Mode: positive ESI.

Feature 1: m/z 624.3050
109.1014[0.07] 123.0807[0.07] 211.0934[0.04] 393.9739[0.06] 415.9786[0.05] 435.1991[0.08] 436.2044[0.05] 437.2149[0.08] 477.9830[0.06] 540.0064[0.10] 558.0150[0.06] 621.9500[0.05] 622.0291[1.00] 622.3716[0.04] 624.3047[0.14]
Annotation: By mass alone: 123.0807 C8H11O+, 109.1014 C8H13+. Retention time: 306 s.

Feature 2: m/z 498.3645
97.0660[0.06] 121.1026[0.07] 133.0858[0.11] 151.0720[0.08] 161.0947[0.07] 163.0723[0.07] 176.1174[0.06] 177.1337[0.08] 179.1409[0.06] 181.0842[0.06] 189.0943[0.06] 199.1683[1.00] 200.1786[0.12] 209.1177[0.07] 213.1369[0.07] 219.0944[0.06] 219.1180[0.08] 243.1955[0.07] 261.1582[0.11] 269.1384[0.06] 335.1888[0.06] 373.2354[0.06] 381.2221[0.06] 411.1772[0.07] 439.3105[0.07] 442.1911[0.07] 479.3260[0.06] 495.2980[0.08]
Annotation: Unassigned. Retention time: 336 s.

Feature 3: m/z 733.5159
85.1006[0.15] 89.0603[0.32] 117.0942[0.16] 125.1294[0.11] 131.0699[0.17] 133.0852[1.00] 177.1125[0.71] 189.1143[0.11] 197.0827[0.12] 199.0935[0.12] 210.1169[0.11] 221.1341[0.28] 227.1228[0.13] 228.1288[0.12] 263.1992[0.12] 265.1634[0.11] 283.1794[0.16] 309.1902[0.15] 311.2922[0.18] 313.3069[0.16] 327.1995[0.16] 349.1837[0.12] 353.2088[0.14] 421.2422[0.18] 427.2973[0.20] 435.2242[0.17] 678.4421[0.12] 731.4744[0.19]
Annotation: By mass alone: 89.0603 C4H9O2+, 85.1006 C6H13+. Often a marker: 89.0603 (polyethylene glycol unit); isomers are possible. Retention time: 447 s.

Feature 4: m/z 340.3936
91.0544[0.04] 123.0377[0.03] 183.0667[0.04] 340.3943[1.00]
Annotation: Ion formula probably C23H50N+. Retention time: 473 s.

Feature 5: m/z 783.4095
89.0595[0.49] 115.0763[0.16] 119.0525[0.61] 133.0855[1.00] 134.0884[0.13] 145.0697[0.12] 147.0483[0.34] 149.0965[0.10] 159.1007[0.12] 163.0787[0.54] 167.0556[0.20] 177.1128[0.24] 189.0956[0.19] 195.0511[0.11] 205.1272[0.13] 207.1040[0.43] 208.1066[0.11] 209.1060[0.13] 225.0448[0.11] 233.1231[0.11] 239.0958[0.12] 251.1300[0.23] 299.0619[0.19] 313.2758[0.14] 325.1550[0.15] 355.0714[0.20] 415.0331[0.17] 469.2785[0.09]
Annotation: By mass alone: 149.0965 C10H13O+, 115.0763 C6H11O2+, 89.0595 C4H9O2+. Often a marker: 89.0595 (polyethylene glycol unit); isomers are possible. Retention time: 515 s.

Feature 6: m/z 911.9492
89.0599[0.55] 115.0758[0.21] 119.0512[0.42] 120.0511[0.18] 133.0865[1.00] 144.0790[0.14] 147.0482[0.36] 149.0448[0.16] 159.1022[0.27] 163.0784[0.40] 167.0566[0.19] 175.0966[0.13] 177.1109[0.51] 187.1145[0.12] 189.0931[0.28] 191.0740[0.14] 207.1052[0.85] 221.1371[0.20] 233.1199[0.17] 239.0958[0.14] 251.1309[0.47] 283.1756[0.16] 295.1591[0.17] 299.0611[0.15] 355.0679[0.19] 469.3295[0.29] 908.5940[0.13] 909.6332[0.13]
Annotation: By mass alone: 159.1022 C8H15O3+, 133.0865 C6H13O3+, 115.0758 C6H11O2+, 89.0599 C4H9O2+. Often a marker: 133.0865 (polyethylene glycol unit), 89.0599 (polyethylene glycol unit); isomers are possible. Retention time: 537 s.

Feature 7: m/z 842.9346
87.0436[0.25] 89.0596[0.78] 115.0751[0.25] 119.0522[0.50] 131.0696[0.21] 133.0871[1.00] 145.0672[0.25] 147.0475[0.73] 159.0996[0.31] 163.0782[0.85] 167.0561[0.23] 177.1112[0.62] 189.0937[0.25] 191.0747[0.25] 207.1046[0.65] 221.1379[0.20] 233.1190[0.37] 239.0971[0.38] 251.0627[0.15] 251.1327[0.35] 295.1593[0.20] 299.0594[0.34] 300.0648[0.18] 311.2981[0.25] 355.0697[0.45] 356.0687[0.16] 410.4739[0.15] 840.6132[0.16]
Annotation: By mass alone: 89.0596 C4H9O2+, 87.0436 C4H7O2+. Often a marker: 89.0596 (polyethylene glycol unit); isomers are possible. Retention time: 540 s.

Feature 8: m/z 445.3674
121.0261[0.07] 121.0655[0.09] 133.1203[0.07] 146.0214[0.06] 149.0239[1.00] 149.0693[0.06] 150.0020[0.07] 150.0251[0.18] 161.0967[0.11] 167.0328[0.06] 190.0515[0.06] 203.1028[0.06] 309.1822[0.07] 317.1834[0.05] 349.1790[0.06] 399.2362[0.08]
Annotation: Ion formula probably C29H49O3+. Retention time: 547 s.
Annotated peaks: 121.0655: C8H9O+; 149.0239: C8H5O3+; 161.0967: C11H13O+

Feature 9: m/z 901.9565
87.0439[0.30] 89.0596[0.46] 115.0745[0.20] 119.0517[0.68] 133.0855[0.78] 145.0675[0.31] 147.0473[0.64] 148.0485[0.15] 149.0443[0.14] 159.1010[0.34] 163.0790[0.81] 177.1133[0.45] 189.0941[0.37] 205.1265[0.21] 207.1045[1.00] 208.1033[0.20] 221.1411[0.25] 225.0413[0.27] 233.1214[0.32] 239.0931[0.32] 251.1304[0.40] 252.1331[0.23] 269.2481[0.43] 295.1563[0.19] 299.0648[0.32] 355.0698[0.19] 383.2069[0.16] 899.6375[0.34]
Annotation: By mass alone: 89.0596 C4H9O2+, 87.0439 C4H7O2+. Often a marker: 89.0596 (polyethylene glycol unit); isomers are possible. Retention time: 564 s.

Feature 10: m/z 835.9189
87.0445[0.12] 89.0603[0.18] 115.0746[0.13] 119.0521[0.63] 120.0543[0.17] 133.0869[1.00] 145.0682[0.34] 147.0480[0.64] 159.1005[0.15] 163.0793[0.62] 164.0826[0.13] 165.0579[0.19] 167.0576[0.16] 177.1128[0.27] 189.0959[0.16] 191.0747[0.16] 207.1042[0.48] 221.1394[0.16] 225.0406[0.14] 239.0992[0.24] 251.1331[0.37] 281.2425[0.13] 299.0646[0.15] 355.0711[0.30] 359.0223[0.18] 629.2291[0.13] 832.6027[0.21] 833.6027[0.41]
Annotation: By mass alone: 133.0869 C6H13O3+, 89.0603 C4H9O2+, 87.0445 C4H7O2+. Often a marker: 133.0869 (polyethylene glycol unit), 89.0603 (polyethylene glycol unit); isomers are possible. Retention time: 567 s.

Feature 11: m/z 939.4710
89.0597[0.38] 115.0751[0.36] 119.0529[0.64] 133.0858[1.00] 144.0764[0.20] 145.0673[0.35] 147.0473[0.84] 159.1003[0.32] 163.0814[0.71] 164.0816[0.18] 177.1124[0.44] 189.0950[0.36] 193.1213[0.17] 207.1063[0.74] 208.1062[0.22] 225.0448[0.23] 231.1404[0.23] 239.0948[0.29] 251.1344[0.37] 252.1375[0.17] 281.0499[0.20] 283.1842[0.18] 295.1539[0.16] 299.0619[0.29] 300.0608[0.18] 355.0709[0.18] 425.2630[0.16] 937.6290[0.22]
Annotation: By mass alone: 144.0764 C5H10N3O2+, 89.0597 C4H9O2+. Often a marker: 89.0597 (polyethylene glycol unit); isomers are possible. Retention time: 591 s.

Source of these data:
Sample origin: Homo sapiens
Mass spectrometer: maXis
Study design: Skin swab metabolomics from transplant recipients on immunosuppressant therapy. Swabs were taken from face, hand and axilla at two visits (clinic ). The design supports comparing body sites within the same subjects.
Preparation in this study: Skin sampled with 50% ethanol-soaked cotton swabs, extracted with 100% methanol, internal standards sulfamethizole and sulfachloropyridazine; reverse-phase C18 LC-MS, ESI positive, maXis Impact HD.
Run details: extract: methanol 100%; treatment: immunosuppressant therapy after organ transplant; side: Right; method: reverse phase C18, ESI positive, maXis Impact HD; clinical group: transplant recipients, chronic illness; material: hand skin swab; time: clinic visit
Study: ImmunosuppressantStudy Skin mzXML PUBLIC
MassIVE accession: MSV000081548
